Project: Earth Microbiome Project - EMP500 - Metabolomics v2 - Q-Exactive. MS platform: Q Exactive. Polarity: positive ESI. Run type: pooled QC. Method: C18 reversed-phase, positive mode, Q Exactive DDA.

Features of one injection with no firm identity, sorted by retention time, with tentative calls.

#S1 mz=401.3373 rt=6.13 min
Dominant	282.279 [C18H36NO+ (loss of C4H9NO3)]
Intermediate	115.037
Minor	51.894, 56.033, 283.282, 345.144, 401.338 [C22H45N2O4+ precursor]
What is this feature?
[M+H]+ of C22H44N2O4; a weak lead is CCCCCCCCCCCCCCCC(=O)NCCN(CCO)CC(=O)O or something close to it. Likely class: Carboxylic acids and derivatives.
Ranked candidates for C22H44N2O4 [M+H]+: 0.52 CCCCCCCCCCCCCCCC(=O)NCCN(CCO)CC(=O)O; 0.48 something else

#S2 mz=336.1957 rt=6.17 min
Dominant	200.070 [C12H10NO2+ (loss of C10H16)], 336.196 [C22H26NO2+ precursor]
Minor	54.082, 64.978, 126.132, 214.085 [C13H12NO2+ (loss of C9H14)], 228.105, 254.118 [C16H16NO2+ (loss of C6H10)], 328.237
What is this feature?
Likely formula C22H25NO2 ([M+H]+, ion C22H26NO2+).
Ranked candidates for C22H25NO2 [M+H]+: 0.46 CC=CC1Oc2c(-c3ccccc3)c[nH]c(=O)c2C2C(C)CCCC12; 0.08 CC=CC1Oc2c(-c3ccccc3)c[nH]c(=O)c2C2CC(C)CCC12; 0.46 something else

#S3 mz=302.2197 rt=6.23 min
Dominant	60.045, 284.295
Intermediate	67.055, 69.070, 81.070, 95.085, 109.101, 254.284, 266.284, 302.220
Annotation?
Low-mass fragments fit 109.101 C8H13+, 95.085 C7H11+, 81.070 C6H9+, 69.070 C5H9+, 67.055 C5H7+, 60.045 C2H6NO+. No confident formula. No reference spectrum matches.

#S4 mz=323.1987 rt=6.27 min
Dominant	137.000 [C3H6O4P+ (loss of C12H26O)]
Intermediate	155.010 [C3H8O5P+ (loss of C12H24)], 211.073 [C7H16O5P+ (loss of C8H16)]
Minor	53.981
What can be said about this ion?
[M+H]+ of C15H31O5P, probably butyl 3-dibutoxyphosphorylpropanoate, CCCCOC(=O)CCP(=O)(OCCCC)OCCCC. Likely class: Organic phosphonic acids and derivatives.
Ranked candidates for C15H31O5P [M+H]+: 0.72 butyl 3-dibutoxyphosphorylpropanoate, CCCCOC(=O)CCP(=O)(OCCCC)OCCCC; 0.28 something else

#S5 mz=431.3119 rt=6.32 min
Dominant	145.061 [C5H9N2O3+], 393.261
Intermediate	60.045 [C2H6NO+], 90.977, 106.050 [C3H8NO3+], 116.034 [C4H6NO3+], 280.264 [C18H34NO+ (loss of C4H9NO5)], 298.273 [C18H36NO2+ (loss of C4H7NO4)], 326.269 [C19H36NO3+ (loss of C3H7NO3)], 413.299
What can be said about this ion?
Likely formula C22H42N2O6 ([M+H]+, ion C22H43N2O6+). Likely class: Carboxylic acids and derivatives.
Ranked candidates for C22H42N2O6 [M+H]+: 0.24 N-3-hydroxy-13-methyl-hexadecanoyl glycyl-serine, CC(C)CCCCCCCCCCCC(O)CC(=O)NCC(=O)NC(CO)C(=O)O; 0.08 CCCCCCCCCCCCCCC(O)CC(=O)NCC(=O)NC(CO)C(=O)O (in silico); 0.08 CCCC(C)CCCCCCCCCC(O)CC(=O)NCC(=O)NC(CO)C(=O)O; 0.60 something else

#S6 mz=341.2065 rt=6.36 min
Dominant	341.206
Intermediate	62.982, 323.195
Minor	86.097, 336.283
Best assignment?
Ion formula probably C17H29N2O5+. A better scan would help confirm this.

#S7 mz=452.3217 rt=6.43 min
Dominant	89.060 [C4H9O2+], 145.122 [C8H17O2+ (piece *CCOCCOCCCC)], 155.070 [C8H11O3+], 163.133 [C8H19O3+ (piece *OCCOCCOCCCC)], 317.195
Intermediate	101.096 [C6H13O+ (piece *CCOCCCC)], 107.070 [C4H11O3+], 157.086 [C8H13O3+], 217.107 [C10H17O5+], 255.159
Best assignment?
[M+NH4]+ of C22H42O8, probably Bis[2-(2-butoxyethoxy)ethyl] hexandioate, CCCCOCCOCCOC(=O)CCCCC(=O)OCCOCCOCCCC.
Ranked candidates for C22H42O8 [M+NH4]+: 0.70 Bis[2-(2-butoxyethoxy)ethyl] hexandioate, CCCCOCCOCCOC(=O)CCCCC(=O)OCCOCCOCCCC; 0.03 bis[2-(2-butoxyethoxy)ethyl] 2-propylpropanedioate, CCCCOCCOCCOC(=O)C(CCC)C(=O)OCCOCCOCCCC; 0.27 something else

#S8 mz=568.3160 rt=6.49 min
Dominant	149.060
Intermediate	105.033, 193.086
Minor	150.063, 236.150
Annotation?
No confident formula. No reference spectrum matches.

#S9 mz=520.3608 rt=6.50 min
Dominant	433.292 [C24H42NaO5+ (loss of C4H9NO)]
Intermediate	417.299, 520.361 [C28H51NNaO6+ precursor]
Minor	63.056, 71.898, 326.215, 329.828, 335.053, 461.286 [C25H42NaO6+ (loss of C3H9N)]
Identity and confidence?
Ion formula probably C28H51NNaO6+. A better scan would help confirm this.

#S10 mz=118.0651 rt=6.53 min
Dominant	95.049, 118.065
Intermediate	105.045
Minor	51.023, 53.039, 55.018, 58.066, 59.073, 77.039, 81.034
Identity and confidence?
Ion formula probably C8H8N+.

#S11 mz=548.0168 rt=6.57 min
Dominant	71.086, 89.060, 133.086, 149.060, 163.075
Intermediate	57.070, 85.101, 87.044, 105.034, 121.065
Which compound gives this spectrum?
Low-mass fragments fit 133.086 C6H13O3+, 121.065 C8H9O+, 89.060 C4H9O2+, 87.044 C4H7O2+, 85.101 C6H13+, 71.086 C5H11+, 57.070 C4H9+. No confident formula. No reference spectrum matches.

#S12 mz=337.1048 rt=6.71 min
Dominant	81.070 [C6H9+], 337.105 [C18H18NaO5+ precursor]
Intermediate	55.055 [C4H7+], 64.978, 67.054 [C5H7+], 69.070 [C5H9+], 83.086 [C6H11+], 95.086 [C7H11+], 109.101 [C8H13+]
Minor	107.085 [C8H11+]
What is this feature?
Likely formula C18H18O5 ([M+Na]+, ion C18H18NaO5+).

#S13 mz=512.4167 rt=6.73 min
Dominant	57.070 [C4H9+], 89.060 [C4H9O2+], 133.086 [C6H13O3+]
Intermediate	71.086 [C5H11+], 85.101 [C6H13+], 177.112 [C8H17O4+], 363.252, 495.388 [C26H55O8+ (loss of NH3)]
Minor	97.101 [C7H13+], 99.117 [C7H15+]
Which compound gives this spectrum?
[M+NH4]+ of C26H54O8; a weak lead is Dodecylheptaglycol, CCCCCCCCCCCCOCCOCCOCCOCCOCCOCCOCCO or something close to it. Likely class: Organooxygen compounds.
Ranked candidates for C26H54O8 [M+NH4]+: 0.52 Dodecylheptaglycol, CCCCCCCCCCCCOCCOCCOCCOCCOCCOCCOCCO; 0.48 something else

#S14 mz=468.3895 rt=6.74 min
Dominant	89.060, 133.086
Intermediate	57.070 [C4H9+], 71.086 [C5H11+], 85.101 [C6H13+], 177.113, 283.174, 451.362 [C24H51O7+ (loss of NH3)]
Minor	99.117 [C7H15+], 113.133 [C8H17+]
Best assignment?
[M+NH4]+ of C24H50O7; a weak lead is Hexaethylene glycol monododecyl ether, CCCCCCCCCCCCOCCOCCOCCOCCOCCOCCO or something close to it. Likely class: Organooxygen compounds.
Ranked candidates for C24H50O7 [M+NH4]+: 0.56 Hexaethylene glycol monododecyl ether, CCCCCCCCCCCCOCCOCCOCCOCCOCCOCCO; 0.44 something else

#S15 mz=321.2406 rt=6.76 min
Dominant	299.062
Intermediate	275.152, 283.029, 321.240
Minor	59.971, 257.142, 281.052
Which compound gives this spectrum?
Likely siloxane background ion.

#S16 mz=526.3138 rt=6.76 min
Dominant	88.039 [C3H6NO2+], 341.305 [C21H41O3+ (loss of C3H8NO6P)]
Intermediate	57.070 [C4H9+], 71.086 [C5H11+], 106.050 [C3H8NO3+], 155.010 [C3H8O5P+]
Minor	85.101 [C6H13+], 98.984 [H4O4P+], 354.300 [C21H40NO3+ (loss of C3H9O6P)], 421.271 [C21H42O6P+ (loss of C3H7NO3)]
What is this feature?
Tentatively the lipid LPS 18:0 (C24H48NO9P, [M+H]+).

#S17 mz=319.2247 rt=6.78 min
Dominant	319.224 [C18H32NaO3+ precursor]
Intermediate	71.086 [C5H11+], 89.060
Minor	57.070 [C4H9+], 60.045, 85.101 [C6H13+], 210.885
Which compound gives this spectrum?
Tentatively the lipid FA 18:2;O (C18H32O3, [M+Na]+). Another ion of the same compound would help confirm this.

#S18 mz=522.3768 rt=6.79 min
Dominant	435.308 [C24H44NaO5+ (loss of C4H9NO)]
Intermediate	419.313 [C24H44NaO4+ (loss of C4H9NO2)], 522.376 [C28H53NNaO6+ precursor]
Minor	61.087, 101.878, 113.982, 203.783, 322.882
What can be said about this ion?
Ion formula probably C28H53NNaO6+.

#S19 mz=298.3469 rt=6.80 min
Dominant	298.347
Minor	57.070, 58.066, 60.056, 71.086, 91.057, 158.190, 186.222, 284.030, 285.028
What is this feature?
The ion is C20H44N+.

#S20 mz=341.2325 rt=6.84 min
Dominant	57.070 [C4H9+], 69.070 [C5H9+], 71.086 [C5H11+], 81.070 [C6H9+], 83.086 [C6H11+], 85.101 [C6H13+], 95.086 [C7H11+], 97.101 [C7H13+], 133.101 [C10H13+], 171.116 [C13H15+ (loss of C6H18O5)]
What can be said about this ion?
Likely formula C19H32O5 ([M+H]+, ion C19H33O5+). A better scan would help confirm this.
Ranked candidates for C19H32O5 [M+H]+: 0.09 1-(2-hydroxy-5-oxo-2H-furan-4-yl)tridecyl acetate, CCCCCCCCCCCCC(OC(C)=O)C1=CC(O)OC1=O; 0.04 CCCCCCCCCCCC(CC1=CC(=O)OC1O)C(=O)OC; 0.03 CCCCCCCCCCCCC(C(=O)OC)C1CC(=O)OC1=O (in silico); 0.84 something else

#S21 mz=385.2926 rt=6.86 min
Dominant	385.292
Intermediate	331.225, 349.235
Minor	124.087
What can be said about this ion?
The ion is C20H42NaO5+. Another ion of the same compound would help confirm this.

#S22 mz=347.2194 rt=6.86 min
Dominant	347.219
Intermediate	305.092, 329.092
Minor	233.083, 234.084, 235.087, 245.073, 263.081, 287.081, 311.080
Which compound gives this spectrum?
Ion formula probably C19H32NaO4+. A better scan would help confirm this.

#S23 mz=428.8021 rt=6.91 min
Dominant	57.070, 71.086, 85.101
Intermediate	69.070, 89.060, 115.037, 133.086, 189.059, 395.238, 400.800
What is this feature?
Low-mass fragments fit 133.086 C6H13O3+, 89.060 C4H9O2+, 85.101 C6H13+, 71.086 C5H11+, 69.070 C5H9+, 57.070 C4H9+. No confident formula. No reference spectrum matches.

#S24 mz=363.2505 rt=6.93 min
Dominant	363.251 [C20H36NaO4+ precursor]
Intermediate	57.070 [C4H9+], 89.060, 90.977, 133.086
Minor	71.086 [C5H11+], 85.101 [C6H13+], 158.964, 195.122, 223.130 [C11H20NaO3+ (loss of C9H16O)]
Which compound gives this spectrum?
Likely formula C20H36O4 ([M+Na]+, ion C20H36NaO4+). Another ion of the same compound would help confirm this.

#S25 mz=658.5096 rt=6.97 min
Dominant	57.070 [C4H9+], 71.086 [C5H11+], 89.060 [C4H9O2+], 133.086 [C6H13O3+]
Intermediate	85.101 [C6H13+], 87.044 [C4H7O2+], 177.112 [C8H17O4+]
Minor	73.065 [C4H9O+], 99.117 [C7H15+], 117.091 [C6H13O2+]
Annotation?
[M+NH4]+ of C33H68O11; a weak lead is C13-Alcohol-10-ethoxylate, CCCCCCCCCCCCCOCCOCCOCCOCCOCCOCCOCCOCCOCCOCCO or something close to it. Likely class: Organooxygen compounds.
Ranked candidates for C33H68O11 [M+NH4]+: 0.38 C13-Alcohol-10-ethoxylate, CCCCCCCCCCCCCOCCOCCOCCOCCOCCOCCOCCOCCOCCOCCO; 0.04 CC(C)CCCCCCCCCCOCCOCCOCCOCCOCCOCCOCCOCCOCCOCCO; 0.58 something else

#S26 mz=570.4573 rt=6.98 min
Dominant	57.070 [C4H9+], 71.086 [C5H11+], 89.060 [C4H9O2+], 133.086 [C6H13O3+]
Intermediate	85.101 [C6H13+], 177.112 [C8H17O4+]
Minor	73.065 [C4H9O+], 87.044 [C4H7O2+], 117.091 [C6H13O2+], 371.228 [C16H35O9+ (loss of C13H29N)]
Annotation?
[M+NH4]+ of C29H60O9; a weak lead is CCCCCCCCCCCCCOCCOCCOCCOCCOCCOCCOCCOCCO or something close to it. Likely class: Organooxygen compounds.
Ranked candidates for C29H60O9 [M+NH4]+: 0.41 CCCCCCCCCCCCCOCCOCCOCCOCCOCCOCCOCCOCCO; 0.10 CC(C)CCCCCCCCCCOCCOCCOCCOCCOCCOCCOCCOCCO; 0.49 something else

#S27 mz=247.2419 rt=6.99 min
Dominant	95.085 [C7H11+ (loss of C11H20)], 121.101 [C9H13+ (loss of C9H18)], 124.087, 135.117 [C10H15+ (loss of C8H16)], 149.132 [C11H17+ (loss of C7H14)], 247.242 [C18H31+ precursor]
Intermediate	81.070 [C6H9+ (loss of C12H22)], 93.070 [C7H9+ (loss of C11H22)], 107.085 [C8H11+ (loss of C10H20)], 163.148 [C12H19+ (loss of C6H12)]
Annotation?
The ion is C18H31+.

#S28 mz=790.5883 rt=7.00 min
Dominant	89.060 [C4H9O2+], 133.086 [C6H13O3+]
Intermediate	57.070 [C4H9+], 71.086 [C5H11+], 85.101 [C6H13+], 87.044 [C4H7O2+], 117.091 [C6H13O2+], 177.112 [C8H17O4+]
Minor	73.065 [C4H9O+], 185.833
Identity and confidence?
Likely formula C39H80O14 ([M+NH4]+, ion C39H84NO14+). Likely class: Organooxygen compounds.
Ranked candidates for C39H80O14 [M+NH4]+: 0.26 CCCCCCCCCCCCCOCCOCCOCCOCCOCCOCCOCCOCCOCCOCCOCCOCCOCCO; 0.05 CC(C)CCCCCCCCCCOCCOCCOCCOCCOCCOCCOCCOCCOCCOCCOCCOCCOCCO; 0.69 something else

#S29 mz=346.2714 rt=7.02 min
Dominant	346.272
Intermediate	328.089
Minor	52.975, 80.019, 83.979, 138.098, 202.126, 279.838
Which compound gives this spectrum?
The ion is C20H37NNaO2+. Another ion of the same compound would help confirm this.

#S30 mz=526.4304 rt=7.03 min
Dominant	57.070 [C4H9+], 71.086 [C5H11+], 89.060, 133.086
Intermediate	85.101 [C6H13+], 177.112
Minor	69.070 [C5H9+], 99.117 [C7H15+], 327.201 [C14H31O8+ (loss of C13H29N)], 509.404 [C27H57O8+ (loss of NH3)]
What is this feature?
[M+NH4]+ of C27H56O8; a weak lead is CCCCCCCCCCCCCOCCOCCOCCOCCOCCOCCOCCO or something close to it. Likely class: Organooxygen compounds.
Ranked candidates for C27H56O8 [M+NH4]+: 0.69 CCCCCCCCCCCCCOCCOCCOCCOCCOCCOCCOCCO; 0.04 CC(C)CCCCCCCCCCOCCOCCOCCOCCOCCOCCOCCO; 0.27 something else

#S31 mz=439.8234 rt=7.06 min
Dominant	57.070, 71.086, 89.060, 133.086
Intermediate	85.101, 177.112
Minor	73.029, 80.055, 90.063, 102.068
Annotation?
Low-mass fragments fit 133.086 C6H13O3+, 89.060 C4H9O2+, 85.101 C6H13+, 73.029 C3H5O2+, 71.086 C5H11+, 57.070 C4H9+. No confident formula. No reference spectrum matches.

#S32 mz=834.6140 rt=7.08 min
Dominant	89.060 [C4H9O2+], 133.086 [C6H13O3+]
Intermediate	57.070 [C4H9+], 71.086 [C5H11+], 85.101 [C6H13+], 87.044 [C4H7O2+], 177.112 [C8H17O4+]
Minor	73.065 [C4H9O+], 117.091 [C6H13O2+], 818.134
Which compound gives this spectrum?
Likely formula C41H84O15 ([M+NH4]+, ion C41H88NO15+). Likely class: Organooxygen compounds.
Ranked candidates for C41H84O15 [M+NH4]+: 0.28 CCCCCCCCCCCCCOCCOCCOCCOCCOCCOCCOCCOCCOCCOCCOCCOCCOCCOCCO; 0.06 CC(C)CCCCCCCCCCOCCOCCOCCOCCOCCOCCOCCOCCOCCOCCOCCOCCOCCOCCO; 0.66 something else

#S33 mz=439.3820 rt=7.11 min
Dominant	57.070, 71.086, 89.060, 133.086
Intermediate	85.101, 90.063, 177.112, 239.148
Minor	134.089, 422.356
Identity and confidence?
Likely formula C23H48O6 ([M+NH4]+, ion C23H52NO6+). Likely class: Organooxygen compounds. The selected precursor is its M+1 isotope peak.

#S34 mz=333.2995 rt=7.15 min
Dominant	57.070 [C4H9+], 71.086 [C5H11+], 85.101 [C6H13+], 89.060, 151.096 [C6H15O4+ (loss of C13H26)]
Intermediate	133.086, 137.060
Minor	91.864, 99.117 [C7H15+], 107.070 [C4H11O3+]
Which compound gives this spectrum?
[M+H]+ of C19H40O4; a weak lead is 2-[2-(2-tridecoxyethoxy)ethoxy]ethanol, CCCCCCCCCCCCCOCCOCCOCCO or something close to it. Likely class: Organooxygen compounds.
Ranked candidates for C19H40O4 [M+H]+: 0.64 2-[2-(2-tridecoxyethoxy)ethoxy]ethanol, CCCCCCCCCCCCCOCCOCCOCCO; 0.04 2-[2-[2-(11-methyldodecoxy)ethoxy]ethoxy]ethanol, CC(C)CCCCCCCCCCOCCOCCOCCO; 0.32 something else
